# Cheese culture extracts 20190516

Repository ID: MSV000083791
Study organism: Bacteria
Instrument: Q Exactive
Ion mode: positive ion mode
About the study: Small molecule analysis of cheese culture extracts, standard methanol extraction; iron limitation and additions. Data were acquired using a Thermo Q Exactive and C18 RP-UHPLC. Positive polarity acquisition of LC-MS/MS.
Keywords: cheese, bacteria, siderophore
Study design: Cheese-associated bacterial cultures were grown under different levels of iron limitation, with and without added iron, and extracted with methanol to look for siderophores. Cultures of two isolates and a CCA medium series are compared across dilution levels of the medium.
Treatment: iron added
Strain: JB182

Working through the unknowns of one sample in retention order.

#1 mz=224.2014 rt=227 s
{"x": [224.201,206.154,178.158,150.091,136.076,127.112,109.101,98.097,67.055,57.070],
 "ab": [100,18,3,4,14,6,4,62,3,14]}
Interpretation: Likely formula C14H25NO ([M+H]+, ion C14H26NO+). (p = 0.89).
Peaks: 224.201: C14H26NO+ (precursor); 178.158: C12H20N+ (loss of C2H6O); 127.112: C8H15O+ (loss of C6H11N); 109.101: C8H13+ (loss of C6H13NO); 98.097: C6H12N+ (loss of C8H14O); 67.055: C5H7+ (loss of C9H19NO); 57.070: C4H9+ (loss of C10H17NO)

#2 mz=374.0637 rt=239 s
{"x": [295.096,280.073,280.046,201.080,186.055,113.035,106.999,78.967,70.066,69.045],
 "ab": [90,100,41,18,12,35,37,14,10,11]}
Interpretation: Ranked ion formulas (unconfirmed): C17H16N3O3S2+ (score 0.55, explains 83%). If right, neutral C17H15N3O3S2, [M+H]+. If C17H16N3O3S2+: main product ions: 280.073 C15H10N3O3+, 280.046 C13H14NO2S2+, 186.055 C11H8NO2+, 113.035 C4H5N2O2+, 106.999 C3H7S2+, 78.967 CH3S2+, 70.066 C4H8N+, 69.045 C3H5N2+. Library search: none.

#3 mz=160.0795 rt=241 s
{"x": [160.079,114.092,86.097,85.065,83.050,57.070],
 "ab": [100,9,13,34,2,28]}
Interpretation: Tentative composition C7H14NOS+. (p = 0.73).
Peaks: 160.079: C7H14NOS+ (precursor); 114.092: C6H12NO+ (loss of CH2S); 86.097: C5H12N+ (loss of C2H2OS); 85.065: C5H9O+ (loss of C2H5NS); 83.050: C5H7O+ (loss of C2H7NS); 57.070: C4H9+ (loss of C3H5NOS)

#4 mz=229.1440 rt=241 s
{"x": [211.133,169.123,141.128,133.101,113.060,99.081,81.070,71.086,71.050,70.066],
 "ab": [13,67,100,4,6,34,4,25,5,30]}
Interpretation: Losses from the precursor: H2O to 211.133, C2H4O2 to 169.123. By mass alone: 169.123 C10H17O2+, 141.128 C9H17O+, 113.060 C6H9O2+, 99.081 C6H11O+, 71.086 C5H11+, 70.066 C4H8N+. Commonly read as 70.066 (proline immonium), though other structures fit. No confident formula. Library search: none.

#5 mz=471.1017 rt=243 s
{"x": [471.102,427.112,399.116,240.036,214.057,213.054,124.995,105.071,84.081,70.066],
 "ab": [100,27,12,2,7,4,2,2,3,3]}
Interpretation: Losses from the precursor: CO2 to 427.112. By mass alone: 84.081 C5H10N+, 70.066 C4H8N+. No confident formula. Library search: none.

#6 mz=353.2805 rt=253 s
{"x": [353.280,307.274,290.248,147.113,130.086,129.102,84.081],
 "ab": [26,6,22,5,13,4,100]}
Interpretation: Likely formula C20H36N2O3 ([M+H]+, ion C20H37N2O3+). Class: Carboxylic acids and derivatives. (p = 0.93).
Peaks: 353.280: C20H37N2O3+ (precursor); 307.274: C19H35N2O+ (loss of CH2O2); 290.248: C19H32NO+ (loss of CH5NO2); 147.113: C6H15N2O2+; 130.086: C6H12NO2+; 129.102: C6H13N2O+; 84.081: C5H10N+

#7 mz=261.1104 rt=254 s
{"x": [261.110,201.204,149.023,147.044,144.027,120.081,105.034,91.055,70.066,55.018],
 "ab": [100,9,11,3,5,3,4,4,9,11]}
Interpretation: By mass alone: 120.081 C8H10N+, 91.055 C7H7+, 70.066 C4H8N+. Commonly read as 120.081 (phenylalanine immonium), 91.055 (benzyl or tropylium), 70.066 (proline immonium), though other structures fit. No confident formula. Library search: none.

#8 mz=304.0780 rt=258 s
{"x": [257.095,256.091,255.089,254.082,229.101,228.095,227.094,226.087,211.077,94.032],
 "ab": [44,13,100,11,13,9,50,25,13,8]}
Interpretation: No confident formula. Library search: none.

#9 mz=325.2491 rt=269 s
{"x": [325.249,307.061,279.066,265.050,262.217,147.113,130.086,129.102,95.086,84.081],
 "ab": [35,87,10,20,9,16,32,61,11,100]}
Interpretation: Likely formula C18H32N2O3 ([M+H]+, ion C18H33N2O3+). Class: Carboxylic acids and derivatives. (p = 0.87).
Peaks: 325.249: C18H33N2O3+ (precursor); 262.217: C17H28NO+ (loss of CH5NO2); 147.113: C6H15N2O2+ (loss of C12H18O); 130.086: C6H12NO2+ (loss of C12H21NO); 129.102: C6H13N2O+ (loss of C12H20O2); 95.086: C7H11+; 84.081: C5H10N+

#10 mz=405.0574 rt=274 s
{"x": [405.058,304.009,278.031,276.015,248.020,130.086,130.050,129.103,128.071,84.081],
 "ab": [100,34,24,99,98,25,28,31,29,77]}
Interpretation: Losses from the precursor: C5H7NO3 to 276.015. By mass alone: 130.086 C6H12NO2+, 130.050 C5H8NO3+, 129.103 C6H13N2O+, 128.071 C6H10NO2+, 84.081 C5H10N+. Commonly read as 84.081 (lysine or pipecolate immonium), though other structures fit. Ranked ion formulas (unconfirmed): C9H19N4O10P2+ (score 0.15, explains 94%). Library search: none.

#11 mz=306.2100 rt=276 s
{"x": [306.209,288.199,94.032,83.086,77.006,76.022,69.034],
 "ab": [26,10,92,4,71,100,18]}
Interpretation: Ranked ion formulas (unconfirmed): C15H32NO3S+ (score 0.88, explains 94%). If right, neutral C15H31NO3S, [M+H]+. If C15H32NO3S+: peaks explained: 288.199 C15H30NO2S+, 94.032 C2H8NOS+, 83.086 C6H11+, 77.006 C2H5OS+, 76.022 C2H6NS+, 69.034 C4H5O+. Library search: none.

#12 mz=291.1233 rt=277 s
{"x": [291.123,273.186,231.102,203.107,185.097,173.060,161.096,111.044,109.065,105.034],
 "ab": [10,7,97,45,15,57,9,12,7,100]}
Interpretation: Likely formula C16H18O5 ([M+H]+, ion C16H19O5+). (p = 0.73).
Peaks: 291.123: C16H19O5+ (precursor); 231.102: C14H15O3+ (loss of C2H4O2); 203.107: C13H15O2+ (loss of C3H4O3); 185.097: C13H13O+ (loss of C3H6O4); 173.060: C11H9O2+ (loss of C5H10O3); 161.096: C11H13O+ (loss of C5H6O4); 111.044: C6H7O2+ (loss of C10H12O3); 109.065: C7H9O+ (loss of C9H10O4); 105.034: C7H5O+ (loss of C9H14O4)

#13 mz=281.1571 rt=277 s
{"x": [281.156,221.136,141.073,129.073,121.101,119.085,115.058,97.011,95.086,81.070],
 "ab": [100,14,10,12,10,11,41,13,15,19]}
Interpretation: Tentative composition C16H25O2S+. (p = 0.55).
Chance of each structure for C16H24O2S [M+H]+: C=C1CCCC2(C)CCC(C3(C)COC(=S)O3)CC12 (0.16); something else (0.84)
Peaks: 281.156: C16H25O2S+ (precursor); 141.073: C8H13S+ (loss of C8H12O2); 129.073: C7H13S+ (loss of C9H12O2); 121.101: C9H13+ (loss of C7H12O2S); 119.085: C9H11+ (loss of C7H14O2S); 115.058: C6H11S+ (loss of C10H14O2); 97.011: C5H5S+ (loss of C11H20O2); 95.086: C7H11+ (loss of C9H14O2S); 81.070: C6H9+

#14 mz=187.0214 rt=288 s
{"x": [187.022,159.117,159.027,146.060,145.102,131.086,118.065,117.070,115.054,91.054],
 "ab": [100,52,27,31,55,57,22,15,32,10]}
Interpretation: Losses from the precursor: CO to 159.027. By mass alone: 115.054 C9H7+. No confident formula. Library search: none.

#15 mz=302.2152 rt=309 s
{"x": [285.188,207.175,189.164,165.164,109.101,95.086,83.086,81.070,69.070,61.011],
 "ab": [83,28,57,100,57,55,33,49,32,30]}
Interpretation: Tentative composition C16H32NO2S+. (p = 0.81).
Peaks: 285.188: C16H29O2S+ (loss of NH3); 207.175: C14H23O+ (loss of C2H9NOS); 189.164: C14H21+ (loss of C2H11NO2S); 165.164: C12H21+ (loss of C4H11NO2S); 109.101: C8H13+ (loss of C8H19NO2S); 95.086: C7H11+; 83.086: C6H11+; 81.070: C6H9+; 69.070: C5H9+; 61.011: C2H5S+
